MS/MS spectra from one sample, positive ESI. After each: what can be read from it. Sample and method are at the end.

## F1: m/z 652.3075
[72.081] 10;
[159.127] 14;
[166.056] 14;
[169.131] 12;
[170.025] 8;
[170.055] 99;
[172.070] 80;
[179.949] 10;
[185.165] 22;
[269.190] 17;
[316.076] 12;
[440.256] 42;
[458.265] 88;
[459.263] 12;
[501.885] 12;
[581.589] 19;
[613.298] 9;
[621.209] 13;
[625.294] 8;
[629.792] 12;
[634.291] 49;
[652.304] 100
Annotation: Fragments with one fitting formula: 172.070 C6H10N3O3+, 72.081 C4H10N+.

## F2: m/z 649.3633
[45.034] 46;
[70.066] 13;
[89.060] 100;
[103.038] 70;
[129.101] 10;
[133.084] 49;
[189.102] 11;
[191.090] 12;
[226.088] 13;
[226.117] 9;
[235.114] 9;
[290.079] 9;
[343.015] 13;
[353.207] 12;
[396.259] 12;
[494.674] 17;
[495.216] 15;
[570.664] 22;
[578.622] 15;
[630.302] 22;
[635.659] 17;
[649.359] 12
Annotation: Fragments with one fitting formula: 103.038 C4H7O3+, 89.060 C4H9O2+, 70.066 C4H8N+, 45.034 C2H5O+. Possible markers: 89.060 (polyethylene glycol unit).

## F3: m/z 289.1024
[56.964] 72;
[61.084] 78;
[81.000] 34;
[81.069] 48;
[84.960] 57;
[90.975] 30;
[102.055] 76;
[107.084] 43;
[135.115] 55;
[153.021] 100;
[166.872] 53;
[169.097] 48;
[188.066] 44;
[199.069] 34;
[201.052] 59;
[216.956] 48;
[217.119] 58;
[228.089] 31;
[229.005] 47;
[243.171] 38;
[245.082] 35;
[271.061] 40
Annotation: Fragments with one fitting formula: 102.055 C4H8NO2+, 81.069 C6H9+.

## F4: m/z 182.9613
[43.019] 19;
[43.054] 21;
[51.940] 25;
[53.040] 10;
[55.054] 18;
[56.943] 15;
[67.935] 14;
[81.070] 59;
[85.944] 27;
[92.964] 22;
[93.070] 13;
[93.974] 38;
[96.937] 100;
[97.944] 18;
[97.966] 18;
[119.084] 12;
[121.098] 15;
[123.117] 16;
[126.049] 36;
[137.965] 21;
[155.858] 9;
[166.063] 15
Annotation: No confident match or formula.

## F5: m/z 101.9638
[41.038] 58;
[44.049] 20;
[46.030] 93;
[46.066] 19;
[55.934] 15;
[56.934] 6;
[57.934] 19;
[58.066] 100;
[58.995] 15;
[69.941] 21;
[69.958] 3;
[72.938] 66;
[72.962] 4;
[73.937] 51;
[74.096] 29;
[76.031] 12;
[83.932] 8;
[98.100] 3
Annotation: No confident match or formula.

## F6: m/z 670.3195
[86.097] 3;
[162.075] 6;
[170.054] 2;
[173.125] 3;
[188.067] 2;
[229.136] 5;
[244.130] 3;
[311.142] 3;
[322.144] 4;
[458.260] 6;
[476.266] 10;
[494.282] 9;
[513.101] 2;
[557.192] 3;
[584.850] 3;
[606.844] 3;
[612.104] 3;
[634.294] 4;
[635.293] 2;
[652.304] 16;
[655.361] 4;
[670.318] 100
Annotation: Losses from the precursor: 2 H2O to 634.294. Fragments with one fitting formula: 86.097 C5H12N+. Possible markers: 86.097 (leucine or isoleucine immonium).

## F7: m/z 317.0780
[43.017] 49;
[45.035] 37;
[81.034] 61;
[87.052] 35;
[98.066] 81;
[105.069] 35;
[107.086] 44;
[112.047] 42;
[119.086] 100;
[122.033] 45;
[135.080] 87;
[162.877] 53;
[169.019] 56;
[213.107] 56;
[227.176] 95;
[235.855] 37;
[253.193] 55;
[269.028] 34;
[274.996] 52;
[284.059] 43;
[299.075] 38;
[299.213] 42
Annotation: Fragments with one fitting formula: 119.086 C9H11+, 107.086 C8H11+, 81.034 C5H5O+, 43.017 C2H3O+.

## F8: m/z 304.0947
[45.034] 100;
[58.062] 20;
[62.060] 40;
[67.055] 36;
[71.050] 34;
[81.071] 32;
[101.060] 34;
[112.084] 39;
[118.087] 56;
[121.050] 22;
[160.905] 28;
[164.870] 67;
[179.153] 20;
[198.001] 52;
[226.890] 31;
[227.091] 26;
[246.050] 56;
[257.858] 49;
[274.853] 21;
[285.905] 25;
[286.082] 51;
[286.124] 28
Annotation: Losses from the precursor: H2O to 286.082. Fragments with one fitting formula: 118.087 C5H12NO2+, 101.060 C5H9O2+, 81.071 C6H9+, 71.050 C4H7O+, 67.055 C5H7+, 62.060 C2H8NO+, 45.034 C2H5O+.

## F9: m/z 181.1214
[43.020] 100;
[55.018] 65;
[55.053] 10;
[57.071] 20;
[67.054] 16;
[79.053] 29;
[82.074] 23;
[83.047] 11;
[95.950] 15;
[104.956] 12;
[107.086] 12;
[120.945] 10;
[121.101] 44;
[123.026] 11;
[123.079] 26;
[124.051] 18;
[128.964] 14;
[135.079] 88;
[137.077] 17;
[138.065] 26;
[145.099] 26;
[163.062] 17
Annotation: Tentative composition C11H17O2+.

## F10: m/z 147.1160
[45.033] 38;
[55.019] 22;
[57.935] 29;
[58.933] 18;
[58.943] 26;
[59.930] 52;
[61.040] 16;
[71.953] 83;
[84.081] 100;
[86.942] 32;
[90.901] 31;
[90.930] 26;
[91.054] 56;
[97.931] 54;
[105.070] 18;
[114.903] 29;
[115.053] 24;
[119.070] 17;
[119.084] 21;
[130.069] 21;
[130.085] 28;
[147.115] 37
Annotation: Losses from the precursor: C2H4 to 119.084, C3H6 to 105.070, C4H8 to 91.054. Fragments with one fitting formula: 105.070 C8H9+, 91.054 C7H7+. Possible markers: 91.054 (benzyl or tropylium).

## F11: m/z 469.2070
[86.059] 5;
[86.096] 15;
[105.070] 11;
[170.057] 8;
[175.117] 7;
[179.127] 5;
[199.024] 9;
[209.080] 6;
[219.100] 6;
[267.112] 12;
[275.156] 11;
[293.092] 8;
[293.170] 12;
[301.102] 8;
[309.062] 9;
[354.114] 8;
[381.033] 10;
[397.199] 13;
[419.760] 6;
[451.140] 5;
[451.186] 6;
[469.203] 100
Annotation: Fragments with one fitting formula: 105.070 C8H9+, 86.096 C5H12N+, 86.059 C4H8NO+. Possible markers: 86.096 (leucine or isoleucine immonium).

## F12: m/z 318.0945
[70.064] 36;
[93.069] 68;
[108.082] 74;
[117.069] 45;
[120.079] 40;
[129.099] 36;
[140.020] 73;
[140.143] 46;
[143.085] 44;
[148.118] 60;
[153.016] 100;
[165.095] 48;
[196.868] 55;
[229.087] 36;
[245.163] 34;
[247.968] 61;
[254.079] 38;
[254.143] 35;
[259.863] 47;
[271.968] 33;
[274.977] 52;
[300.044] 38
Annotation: Losses from the precursor: CH2O2 + H2O to 254.079. Fragments with one fitting formula: 143.085 C11H11+, 93.069 C7H9+, 70.064 C4H8N+. Possible markers: 70.064 (proline immonium).

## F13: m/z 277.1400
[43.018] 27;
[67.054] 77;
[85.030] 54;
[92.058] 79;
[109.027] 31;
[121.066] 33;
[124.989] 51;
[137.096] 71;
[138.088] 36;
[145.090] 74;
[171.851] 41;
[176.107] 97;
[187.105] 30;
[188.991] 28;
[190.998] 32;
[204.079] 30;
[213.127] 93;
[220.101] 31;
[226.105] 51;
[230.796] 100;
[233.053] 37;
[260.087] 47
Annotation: Fragments with one fitting formula: 67.054 C5H7+, 43.018 C2H3O+.

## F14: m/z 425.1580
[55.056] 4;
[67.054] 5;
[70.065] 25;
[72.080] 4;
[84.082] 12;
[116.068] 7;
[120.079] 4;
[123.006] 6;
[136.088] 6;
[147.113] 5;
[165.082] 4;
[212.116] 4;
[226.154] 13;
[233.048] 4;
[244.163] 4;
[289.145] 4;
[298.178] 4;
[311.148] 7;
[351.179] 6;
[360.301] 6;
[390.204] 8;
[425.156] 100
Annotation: Fragments with one fitting formula: 84.082 C5H10N+, 72.080 C4H10N+, 70.065 C4H8N+, 67.054 C5H7+. Possible markers: 84.082 (lysine or pipecolate immonium), 70.065 (proline immonium).

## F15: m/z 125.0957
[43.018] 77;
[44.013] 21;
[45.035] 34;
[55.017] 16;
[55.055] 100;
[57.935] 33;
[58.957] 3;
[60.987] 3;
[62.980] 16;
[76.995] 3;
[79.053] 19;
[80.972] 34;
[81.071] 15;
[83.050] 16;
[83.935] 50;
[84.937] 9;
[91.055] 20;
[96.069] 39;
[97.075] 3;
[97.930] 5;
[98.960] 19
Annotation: Composition C8H13O+; not identified further.

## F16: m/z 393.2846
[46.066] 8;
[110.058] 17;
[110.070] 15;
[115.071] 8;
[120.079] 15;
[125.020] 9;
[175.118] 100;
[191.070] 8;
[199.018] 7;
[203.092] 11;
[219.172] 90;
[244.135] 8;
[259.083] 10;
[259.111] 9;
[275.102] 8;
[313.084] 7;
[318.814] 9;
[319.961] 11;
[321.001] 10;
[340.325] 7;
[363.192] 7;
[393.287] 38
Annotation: Fragments with one fitting formula: 46.066 C2H8N+.

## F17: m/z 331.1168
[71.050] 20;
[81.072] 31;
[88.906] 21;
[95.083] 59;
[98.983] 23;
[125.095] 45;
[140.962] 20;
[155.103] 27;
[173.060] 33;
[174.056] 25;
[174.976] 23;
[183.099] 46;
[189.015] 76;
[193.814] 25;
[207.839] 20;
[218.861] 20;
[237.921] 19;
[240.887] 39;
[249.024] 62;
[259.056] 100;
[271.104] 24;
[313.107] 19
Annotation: Fragments with one fitting formula: 71.050 C4H7O+.

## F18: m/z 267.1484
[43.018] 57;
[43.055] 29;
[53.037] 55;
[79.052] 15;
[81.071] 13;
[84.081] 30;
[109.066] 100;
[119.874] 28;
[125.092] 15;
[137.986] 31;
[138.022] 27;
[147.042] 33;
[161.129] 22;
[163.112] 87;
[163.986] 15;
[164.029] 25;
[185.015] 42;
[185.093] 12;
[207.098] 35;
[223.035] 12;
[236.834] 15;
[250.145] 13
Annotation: Candidate ion formulas, none certain: C17H19N2O+ (42% of fragment height). The first would be C17H18N2O as [M+H]+. Under C17H19N2O+: fragment formulas: 163.112 C11H15O+, 109.066 C7H9O+, 84.081 C5H10N+, 43.055 C3H7+, 43.018 C2H3O+.

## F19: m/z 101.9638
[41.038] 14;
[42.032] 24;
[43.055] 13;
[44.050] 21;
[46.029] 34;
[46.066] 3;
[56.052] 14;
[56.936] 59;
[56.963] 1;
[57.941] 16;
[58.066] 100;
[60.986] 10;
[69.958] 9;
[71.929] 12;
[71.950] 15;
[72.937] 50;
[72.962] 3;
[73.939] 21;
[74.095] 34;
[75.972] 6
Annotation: Unknown.

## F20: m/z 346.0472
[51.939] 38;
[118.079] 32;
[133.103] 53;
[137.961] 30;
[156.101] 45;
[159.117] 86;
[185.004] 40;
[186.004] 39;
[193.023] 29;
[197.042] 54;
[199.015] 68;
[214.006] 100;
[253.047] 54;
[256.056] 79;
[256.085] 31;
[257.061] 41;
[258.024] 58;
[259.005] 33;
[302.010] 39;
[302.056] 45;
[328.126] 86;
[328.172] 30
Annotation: Losses from the precursor: CO2 to 302.056, C5H8O4 to 214.006.

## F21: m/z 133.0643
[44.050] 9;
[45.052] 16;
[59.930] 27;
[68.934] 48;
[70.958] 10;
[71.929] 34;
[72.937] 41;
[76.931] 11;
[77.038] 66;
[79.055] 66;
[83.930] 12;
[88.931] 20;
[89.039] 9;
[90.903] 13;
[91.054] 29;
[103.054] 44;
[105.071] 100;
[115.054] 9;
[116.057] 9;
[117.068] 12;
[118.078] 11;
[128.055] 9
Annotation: Ion C9H9O+, likely [M+H]+ of C9H8O; structure open.
Possible structures for C9H8O [M+H]+ (probability): 1-Indanone, O=C1CCc2ccccc21, p=9% | cinnamaldehyde, O=CC=Cc1ccccc1, p=3% | something else, p=88%
Peak assignments: m/z 115.054 C9H7+ (loss of H2O) | m/z 105.071 C8H9+ (loss of CO) | m/z 103.054 C8H7+ (loss of CH2O) | m/z 91.054 C7H7+ (loss of C2H2O) | m/z 89.039 C7H5+ (loss of C2H4O) | m/z 79.055 C6H7+ (loss of C3H2O) | m/z 77.038 C6H5+ (loss of C3H4O)

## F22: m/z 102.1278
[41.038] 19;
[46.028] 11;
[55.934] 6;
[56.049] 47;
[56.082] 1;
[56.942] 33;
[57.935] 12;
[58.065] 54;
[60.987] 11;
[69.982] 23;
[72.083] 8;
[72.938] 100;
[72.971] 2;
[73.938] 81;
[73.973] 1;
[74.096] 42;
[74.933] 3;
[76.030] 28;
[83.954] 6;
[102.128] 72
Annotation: Ion C6H16N+, likely [M+H]+ of C6H15N; structure open. Much of the strong signal is not assigned to this ion.

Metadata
Sample origin: Homo sapiens
Acquired on: 6545 Q-TOF LC/MS
Study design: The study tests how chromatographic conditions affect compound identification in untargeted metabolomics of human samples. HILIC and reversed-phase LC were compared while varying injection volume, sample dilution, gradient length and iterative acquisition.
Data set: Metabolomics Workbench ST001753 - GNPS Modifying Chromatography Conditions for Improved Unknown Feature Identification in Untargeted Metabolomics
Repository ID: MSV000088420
